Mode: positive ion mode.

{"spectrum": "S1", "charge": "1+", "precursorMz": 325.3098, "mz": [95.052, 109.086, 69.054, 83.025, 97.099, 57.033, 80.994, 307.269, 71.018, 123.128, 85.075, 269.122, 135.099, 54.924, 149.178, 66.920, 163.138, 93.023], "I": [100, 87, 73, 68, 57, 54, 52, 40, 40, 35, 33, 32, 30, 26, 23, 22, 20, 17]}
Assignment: Not annotated. RT = 17.4 min

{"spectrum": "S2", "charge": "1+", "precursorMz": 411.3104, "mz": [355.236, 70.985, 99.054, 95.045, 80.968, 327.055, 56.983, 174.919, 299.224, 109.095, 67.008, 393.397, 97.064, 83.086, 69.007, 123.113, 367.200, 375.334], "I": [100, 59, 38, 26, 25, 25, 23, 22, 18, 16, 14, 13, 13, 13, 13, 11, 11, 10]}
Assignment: Best ion formula, uncertain: C24H43O5+. Some main peaks are unassigned, so the spectrum may be mixed. RT = 17.6 min

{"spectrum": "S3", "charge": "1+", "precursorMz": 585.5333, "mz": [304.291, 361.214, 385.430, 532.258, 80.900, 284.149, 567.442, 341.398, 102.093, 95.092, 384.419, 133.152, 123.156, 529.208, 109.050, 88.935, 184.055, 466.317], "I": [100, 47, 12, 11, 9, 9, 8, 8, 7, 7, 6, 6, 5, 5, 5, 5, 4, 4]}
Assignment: The ion is C36H70N2NaO2+. Another ion of the same compound would help confirm this. Some main peaks are unassigned, so the spectrum may be mixed. RT = 17.5 min

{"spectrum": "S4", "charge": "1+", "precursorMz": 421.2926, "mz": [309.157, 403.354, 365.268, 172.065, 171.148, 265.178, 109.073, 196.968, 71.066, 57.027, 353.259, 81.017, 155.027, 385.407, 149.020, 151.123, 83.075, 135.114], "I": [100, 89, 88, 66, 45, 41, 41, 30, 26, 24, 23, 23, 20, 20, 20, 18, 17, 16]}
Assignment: The ion is C23H42NaO5+. Another ion of the same compound would help confirm this. RT = 17.6 min

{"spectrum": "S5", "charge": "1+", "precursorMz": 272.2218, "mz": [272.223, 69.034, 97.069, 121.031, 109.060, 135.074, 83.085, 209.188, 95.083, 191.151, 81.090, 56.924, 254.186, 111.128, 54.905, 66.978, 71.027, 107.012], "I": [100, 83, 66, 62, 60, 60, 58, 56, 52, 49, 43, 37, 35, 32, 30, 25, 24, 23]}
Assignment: Unknown. RT = 17.6 min

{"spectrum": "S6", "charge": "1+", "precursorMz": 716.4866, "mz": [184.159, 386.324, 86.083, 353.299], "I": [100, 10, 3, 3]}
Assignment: Best ion formula, uncertain: C38H71NO9P+. A better scan would help confirm this. Some main peaks are unassigned, so the spectrum may be mixed. RT = 17.7 min

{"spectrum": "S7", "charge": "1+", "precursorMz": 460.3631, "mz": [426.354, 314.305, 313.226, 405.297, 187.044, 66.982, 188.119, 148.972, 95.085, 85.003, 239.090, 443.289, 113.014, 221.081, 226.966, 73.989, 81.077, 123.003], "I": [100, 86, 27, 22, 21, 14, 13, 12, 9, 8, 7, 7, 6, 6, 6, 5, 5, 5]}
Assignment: Precursor loses C6H10O4 to 314.305. RT = 17.7 min

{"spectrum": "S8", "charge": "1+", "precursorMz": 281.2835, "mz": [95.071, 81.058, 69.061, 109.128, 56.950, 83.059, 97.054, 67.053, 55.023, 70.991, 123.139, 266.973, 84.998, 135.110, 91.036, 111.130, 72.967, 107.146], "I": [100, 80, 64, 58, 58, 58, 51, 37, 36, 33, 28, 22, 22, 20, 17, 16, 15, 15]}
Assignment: Unknown. RT = 17.4 min

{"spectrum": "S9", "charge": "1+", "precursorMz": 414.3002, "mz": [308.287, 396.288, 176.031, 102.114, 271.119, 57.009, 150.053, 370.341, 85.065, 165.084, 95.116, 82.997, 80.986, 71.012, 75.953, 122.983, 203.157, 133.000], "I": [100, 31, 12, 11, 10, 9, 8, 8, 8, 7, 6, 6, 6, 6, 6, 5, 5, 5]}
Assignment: Precursor loses H2O to 396.288. RT = 17.6 min

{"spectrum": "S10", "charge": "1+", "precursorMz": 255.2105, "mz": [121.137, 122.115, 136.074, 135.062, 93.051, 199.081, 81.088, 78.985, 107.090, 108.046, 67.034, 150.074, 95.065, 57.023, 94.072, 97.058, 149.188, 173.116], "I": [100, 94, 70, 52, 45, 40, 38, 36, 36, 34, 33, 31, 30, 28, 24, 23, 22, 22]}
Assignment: Unknown. RT = 17.7 min

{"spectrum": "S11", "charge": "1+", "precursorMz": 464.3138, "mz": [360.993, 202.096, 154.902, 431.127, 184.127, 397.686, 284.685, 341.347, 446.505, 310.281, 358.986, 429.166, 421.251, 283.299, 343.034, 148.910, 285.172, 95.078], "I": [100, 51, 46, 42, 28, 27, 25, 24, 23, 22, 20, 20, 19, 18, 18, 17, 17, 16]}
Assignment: Best ion formula, uncertain: C23H47NO6P+. Another ion of the same compound would help confirm this. Some main peaks are unassigned, so the spectrum may be mixed. RT = 17.4 min

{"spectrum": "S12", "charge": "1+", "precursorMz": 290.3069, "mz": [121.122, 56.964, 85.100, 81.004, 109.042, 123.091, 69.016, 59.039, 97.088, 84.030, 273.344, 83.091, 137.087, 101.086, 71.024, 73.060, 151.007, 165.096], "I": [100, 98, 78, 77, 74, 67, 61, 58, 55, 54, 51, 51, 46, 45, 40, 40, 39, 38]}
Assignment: Unknown. RT = 17.7 min

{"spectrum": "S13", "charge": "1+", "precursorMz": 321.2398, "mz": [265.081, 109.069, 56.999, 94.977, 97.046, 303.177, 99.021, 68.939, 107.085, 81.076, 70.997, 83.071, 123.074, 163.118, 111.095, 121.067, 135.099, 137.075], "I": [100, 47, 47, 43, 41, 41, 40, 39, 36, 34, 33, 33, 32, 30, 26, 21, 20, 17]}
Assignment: No confident match or formula. RT = 17.7 min

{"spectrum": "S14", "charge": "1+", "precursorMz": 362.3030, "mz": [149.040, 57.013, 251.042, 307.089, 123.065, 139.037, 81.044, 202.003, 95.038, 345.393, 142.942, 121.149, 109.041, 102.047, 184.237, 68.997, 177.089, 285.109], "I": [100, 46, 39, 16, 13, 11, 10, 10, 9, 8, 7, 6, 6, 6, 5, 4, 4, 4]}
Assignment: Not annotated. RT = 17.4 min

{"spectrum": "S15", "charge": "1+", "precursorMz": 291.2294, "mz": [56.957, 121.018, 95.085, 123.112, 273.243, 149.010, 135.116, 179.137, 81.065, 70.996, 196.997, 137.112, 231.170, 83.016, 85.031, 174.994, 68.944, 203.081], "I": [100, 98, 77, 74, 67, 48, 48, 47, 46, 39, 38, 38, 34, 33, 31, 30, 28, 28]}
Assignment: Unassigned. RT = 17.6 min

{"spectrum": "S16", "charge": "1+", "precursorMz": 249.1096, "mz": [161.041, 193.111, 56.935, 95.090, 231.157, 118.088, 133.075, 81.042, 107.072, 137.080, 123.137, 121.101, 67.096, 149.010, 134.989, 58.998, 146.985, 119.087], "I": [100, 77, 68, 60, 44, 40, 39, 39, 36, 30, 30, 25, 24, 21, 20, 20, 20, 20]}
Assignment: The ion is C12H18NaO4+. Another ion of the same compound would help confirm this. Some main peaks are unassigned, so the spectrum may be mixed. RT = 17.4 min

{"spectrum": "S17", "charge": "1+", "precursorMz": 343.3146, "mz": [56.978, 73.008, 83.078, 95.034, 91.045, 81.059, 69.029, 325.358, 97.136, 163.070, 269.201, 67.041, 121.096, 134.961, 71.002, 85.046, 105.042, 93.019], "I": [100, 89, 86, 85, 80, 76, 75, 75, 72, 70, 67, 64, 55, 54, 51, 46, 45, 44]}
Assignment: No annotation. RT = 17.7 min

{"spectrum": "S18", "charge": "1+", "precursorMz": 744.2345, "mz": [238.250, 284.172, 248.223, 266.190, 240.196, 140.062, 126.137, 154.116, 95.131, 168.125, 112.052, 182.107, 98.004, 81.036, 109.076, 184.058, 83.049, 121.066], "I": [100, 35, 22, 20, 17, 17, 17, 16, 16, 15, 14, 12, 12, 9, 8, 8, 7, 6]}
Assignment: No annotation. RT = 17.7 min

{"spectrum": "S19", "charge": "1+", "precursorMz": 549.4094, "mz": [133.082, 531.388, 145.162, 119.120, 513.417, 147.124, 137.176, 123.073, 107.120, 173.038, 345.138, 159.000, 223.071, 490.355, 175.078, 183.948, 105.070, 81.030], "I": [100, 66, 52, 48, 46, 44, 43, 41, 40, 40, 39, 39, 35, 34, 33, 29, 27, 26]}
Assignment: Unknown. RT = 17.6 min

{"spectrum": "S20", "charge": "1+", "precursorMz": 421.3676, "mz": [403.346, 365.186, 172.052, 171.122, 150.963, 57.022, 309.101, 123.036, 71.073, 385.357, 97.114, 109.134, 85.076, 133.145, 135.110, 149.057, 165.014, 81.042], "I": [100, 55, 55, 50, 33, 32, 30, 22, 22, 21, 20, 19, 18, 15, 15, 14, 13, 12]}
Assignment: No confident match or formula. RT = 17.6 min

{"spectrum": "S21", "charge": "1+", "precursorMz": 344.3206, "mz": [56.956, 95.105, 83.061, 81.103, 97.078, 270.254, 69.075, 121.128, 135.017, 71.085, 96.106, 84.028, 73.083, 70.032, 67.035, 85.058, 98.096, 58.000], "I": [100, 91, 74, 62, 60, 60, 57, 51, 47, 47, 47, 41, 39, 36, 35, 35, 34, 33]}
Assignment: No annotation. RT = 17.7 min

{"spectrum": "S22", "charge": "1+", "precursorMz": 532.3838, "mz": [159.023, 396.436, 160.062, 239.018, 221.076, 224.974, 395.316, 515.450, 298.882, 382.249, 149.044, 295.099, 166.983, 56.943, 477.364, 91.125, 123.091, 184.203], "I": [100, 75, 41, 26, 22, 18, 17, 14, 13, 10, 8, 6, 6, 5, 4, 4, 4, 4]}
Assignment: Best ion formula, uncertain: C28H54NO8+. RT = 17.4 min

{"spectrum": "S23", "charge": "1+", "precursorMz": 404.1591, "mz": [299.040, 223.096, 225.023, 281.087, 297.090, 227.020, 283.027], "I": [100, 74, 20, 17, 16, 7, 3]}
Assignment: Reads as siloxane background ion. A better scan would help confirm this. (p = 0.93). RT = 17.8 min

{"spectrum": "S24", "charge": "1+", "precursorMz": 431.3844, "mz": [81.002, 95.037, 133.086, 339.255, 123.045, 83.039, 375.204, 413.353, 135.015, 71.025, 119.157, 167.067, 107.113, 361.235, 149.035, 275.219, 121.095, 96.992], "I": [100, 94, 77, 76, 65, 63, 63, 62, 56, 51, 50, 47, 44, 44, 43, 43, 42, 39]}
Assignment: Unassigned. RT = 17.4 min

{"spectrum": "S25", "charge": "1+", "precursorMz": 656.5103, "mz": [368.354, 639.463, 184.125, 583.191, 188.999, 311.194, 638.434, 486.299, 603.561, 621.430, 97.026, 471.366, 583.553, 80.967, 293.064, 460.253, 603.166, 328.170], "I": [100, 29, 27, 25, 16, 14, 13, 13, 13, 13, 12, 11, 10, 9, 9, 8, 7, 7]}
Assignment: Best ion formula, uncertain: C37H70NO8+. RT = 17.6 min

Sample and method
Species: Homo sapiens
Acquired on: Orbitrap Eclipse
Material: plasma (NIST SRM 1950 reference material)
Method: MS/MS in quadrupole linear ion trap
Title: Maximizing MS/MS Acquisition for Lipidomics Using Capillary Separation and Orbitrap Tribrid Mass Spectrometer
